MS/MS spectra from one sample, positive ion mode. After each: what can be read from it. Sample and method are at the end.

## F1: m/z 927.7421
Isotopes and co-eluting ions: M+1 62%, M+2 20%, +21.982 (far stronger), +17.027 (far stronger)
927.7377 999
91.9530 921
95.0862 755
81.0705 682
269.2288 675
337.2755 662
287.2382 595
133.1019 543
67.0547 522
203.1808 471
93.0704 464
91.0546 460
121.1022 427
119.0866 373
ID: Low-mass fragments fit 133.1019 C10H13+, 121.1022 C9H13+, 119.0866 C9H11+, 95.0862 C7H11+, 93.0704 C7H9+, 91.0546 C7H7+, 81.0705 C6H9+, 67.0547 C5H7+. It comes off at 1173 s. Energy setting: 27.5.

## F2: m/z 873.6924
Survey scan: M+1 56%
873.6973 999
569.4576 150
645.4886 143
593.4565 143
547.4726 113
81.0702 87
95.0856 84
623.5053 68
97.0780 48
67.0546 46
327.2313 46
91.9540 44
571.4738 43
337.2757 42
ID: Likely formula C55H94O6 ([M+Na]+, ion C55H94NaO6+). Likely class: Glycerolipids. Estimated probability 0.97. It comes off at 1173 s. Energy setting: 27.5.
Peak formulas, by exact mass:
- 873.6973 = C55H94NaO6+ precursor
- 645.4886 = C41H66NaO4+
- 337.2757 = C21H37O3+
- 95.0856 = C7H11+
- 81.0702 = C6H9+
- 67.0546 = C5H7+

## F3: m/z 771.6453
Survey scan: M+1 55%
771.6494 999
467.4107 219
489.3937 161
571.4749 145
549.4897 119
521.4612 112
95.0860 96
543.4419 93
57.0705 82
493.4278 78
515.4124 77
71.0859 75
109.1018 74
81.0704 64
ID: Likely formula C47H88O6 ([M+Na]+, ion C47H88NaO6+). Likely class: Glycerolipids. A better scan would help confirm this. Estimated probability 0.91. It comes off at 1173 s. Energy setting: 27.5.
Peak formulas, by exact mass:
- 771.6494 = C47H88NaO6+ precursor
- 571.4749 = C35H64NaO4+
- 543.4419 = C33H60NaO4+
- 521.4612 = C33H61O4+
- 515.4124 = C31H56NaO4+
- 109.1018 = C8H13+
- 95.0860 = C7H11+
- 81.0704 = C6H9+
- 71.0859 = C5H11+
- 57.0705 = C4H9+

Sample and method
Organism or sample type: Mus musculus
MS platform: Thermo Q Exactive Orbitrap
Medium: high-fat diet
Material: blood plasma
Treatment: vehicle
Sample metadata: chromatography: Reversed phase; Thermo Acclaim C30 (150 x 2.1mm,3um); sample source: Plasma; diet: HFD
Project: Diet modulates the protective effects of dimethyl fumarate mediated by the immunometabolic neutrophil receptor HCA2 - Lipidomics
